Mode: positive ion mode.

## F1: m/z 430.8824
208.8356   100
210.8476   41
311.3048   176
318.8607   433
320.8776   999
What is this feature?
Reads as inorganic or metal-containing ion. This scan alone may not settle the call. Retention time: 2654 s.

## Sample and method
Species: Homo sapiens
Instrument: LTQ Orbitrap Velos
This injection: method: lipidomics LC-MS/MS, positive mode, C18 column, LTQ Orbitrap Velos; strain: Calu-3; treatment: pandemic H1N1 influenza virus (Cal04); time: 48 h; material: cultured lung cells, lipid extract; extract: MPLEx chloroform/methanol, organic phase (lipids)
Data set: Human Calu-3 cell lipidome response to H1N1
